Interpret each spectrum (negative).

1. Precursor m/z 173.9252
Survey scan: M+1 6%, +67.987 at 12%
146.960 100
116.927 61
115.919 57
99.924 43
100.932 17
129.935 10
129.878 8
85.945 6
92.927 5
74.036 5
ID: Likely inorganic or metal-containing ion. Retention 299 s. CE 21.5.

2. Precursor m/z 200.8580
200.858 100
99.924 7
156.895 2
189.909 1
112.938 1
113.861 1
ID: Likely inorganic or metal-containing ion. A better scan would help confirm this. Retention 300 s. CE 21.5.

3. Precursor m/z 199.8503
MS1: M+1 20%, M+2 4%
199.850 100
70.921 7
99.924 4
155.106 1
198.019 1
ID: Likely inorganic or metal-containing ion. Retention 300 s. CE 21.5.

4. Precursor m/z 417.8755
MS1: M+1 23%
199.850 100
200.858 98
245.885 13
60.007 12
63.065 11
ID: Likely inorganic or metal-containing ion. A better scan would help confirm this. Retention 300 s. CE 21.5.

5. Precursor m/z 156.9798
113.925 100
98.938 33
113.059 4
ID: Likely inorganic or metal-containing ion. Retention 301 s. CE 21.5.

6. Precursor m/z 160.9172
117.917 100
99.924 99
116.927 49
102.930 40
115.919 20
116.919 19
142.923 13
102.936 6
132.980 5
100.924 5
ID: Likely inorganic or metal-containing ion. The spectrum may be mixed. Retention 301 s. CE 21.5.

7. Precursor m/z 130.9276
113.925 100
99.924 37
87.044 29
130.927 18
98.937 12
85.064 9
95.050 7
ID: Likely inorganic or metal-containing ion. Retention 301 s. CE 21.5.

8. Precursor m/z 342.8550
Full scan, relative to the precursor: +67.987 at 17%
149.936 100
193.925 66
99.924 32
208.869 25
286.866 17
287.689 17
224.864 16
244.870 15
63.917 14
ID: Likely inorganic or metal-containing ion. A better scan would help confirm this. Retention 302 s. CE 21.5.

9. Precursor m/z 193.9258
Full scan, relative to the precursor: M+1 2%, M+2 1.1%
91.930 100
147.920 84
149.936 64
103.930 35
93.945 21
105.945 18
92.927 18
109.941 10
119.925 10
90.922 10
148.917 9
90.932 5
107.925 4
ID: Likely inorganic or metal-containing ion. Retention 302 s. CE 21.5.

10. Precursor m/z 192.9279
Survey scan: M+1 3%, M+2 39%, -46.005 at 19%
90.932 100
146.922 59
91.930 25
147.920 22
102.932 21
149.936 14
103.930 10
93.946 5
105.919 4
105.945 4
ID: Likely inorganic or metal-containing ion. Retention 303 s. CE 21.5.

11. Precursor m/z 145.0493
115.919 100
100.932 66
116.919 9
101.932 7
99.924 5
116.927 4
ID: Likely inorganic or metal-containing ion. The spectrum may be mixed. Retention 303 s. CE 21.5.

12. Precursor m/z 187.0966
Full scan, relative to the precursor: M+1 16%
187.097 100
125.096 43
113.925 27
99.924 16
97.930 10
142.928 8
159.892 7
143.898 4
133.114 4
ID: Likely inorganic or metal-containing ion. A better scan would help confirm this. Retention 303 s. CE 21.5.

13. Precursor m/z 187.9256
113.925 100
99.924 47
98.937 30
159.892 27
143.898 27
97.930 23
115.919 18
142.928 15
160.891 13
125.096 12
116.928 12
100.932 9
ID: Likely inorganic or metal-containing ion. Retention 303 s. CE 21.5.

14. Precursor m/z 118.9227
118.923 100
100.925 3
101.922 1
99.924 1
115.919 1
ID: Likely inorganic or metal-containing ion. Retention 303 s. CE 21.5.

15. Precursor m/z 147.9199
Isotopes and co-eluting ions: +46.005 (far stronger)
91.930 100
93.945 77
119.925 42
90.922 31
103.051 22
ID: Likely inorganic or metal-containing ion. Retention 304 s. CE 21.5.

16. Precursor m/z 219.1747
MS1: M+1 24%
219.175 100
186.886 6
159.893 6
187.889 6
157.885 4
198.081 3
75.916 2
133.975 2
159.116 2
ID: Likely inorganic or metal-containing ion. Retention 304 s. CE 21.5.

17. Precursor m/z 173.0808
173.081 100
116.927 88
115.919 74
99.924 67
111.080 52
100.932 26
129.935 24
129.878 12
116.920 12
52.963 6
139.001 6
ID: Likely inorganic or metal-containing ion. Retention 305 s. CE 21.5.

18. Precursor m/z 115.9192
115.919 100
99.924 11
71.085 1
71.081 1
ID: Likely inorganic or metal-containing ion. A better scan would help confirm this. Retention 306 s. CE 21.5.

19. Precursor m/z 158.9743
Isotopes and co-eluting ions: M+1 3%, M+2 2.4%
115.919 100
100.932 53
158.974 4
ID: Likely inorganic or metal-containing ion. Retention 306 s. CE 21.5.

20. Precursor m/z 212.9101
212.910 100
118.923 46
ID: Likely inorganic or metal-containing ion. Retention 307 s. CE 21.5.

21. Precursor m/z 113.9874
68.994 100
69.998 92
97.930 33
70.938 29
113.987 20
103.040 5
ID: Losses from the precursor: CO2 to 69.998. The spectrum may be mixed. Retention 307 s. CE 21.5.

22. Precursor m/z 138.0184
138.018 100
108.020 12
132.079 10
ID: Likely inorganic or metal-containing ion. A better scan would help confirm this. Retention 307 s. CE 21.5.

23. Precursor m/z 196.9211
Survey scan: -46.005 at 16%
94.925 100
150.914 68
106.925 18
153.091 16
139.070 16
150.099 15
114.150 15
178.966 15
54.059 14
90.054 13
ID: Likely inorganic or metal-containing ion. Retention 307 s. CE 21.5.

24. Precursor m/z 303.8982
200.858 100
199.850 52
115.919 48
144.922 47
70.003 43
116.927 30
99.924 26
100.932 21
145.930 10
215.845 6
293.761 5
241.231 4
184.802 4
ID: Likely inorganic or metal-containing ion. Retention 308 s. CE 21.5.

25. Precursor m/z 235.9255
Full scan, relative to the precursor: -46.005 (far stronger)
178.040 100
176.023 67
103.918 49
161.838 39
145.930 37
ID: Likely inorganic or metal-containing ion. A better scan would help confirm this. Retention 308 s. CE 21.5.

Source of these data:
Organism: Solanum lycopersicum
MS platform: Thermo Q Exactive Plus Orbitrap
Preparation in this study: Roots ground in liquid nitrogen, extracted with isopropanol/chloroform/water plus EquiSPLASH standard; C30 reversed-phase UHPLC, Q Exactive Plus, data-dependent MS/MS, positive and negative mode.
Material: roots
Strain: Moneymaker
Method: C30 reversed phase, negative mode
Treatment: control (no waterlogging)
Extract: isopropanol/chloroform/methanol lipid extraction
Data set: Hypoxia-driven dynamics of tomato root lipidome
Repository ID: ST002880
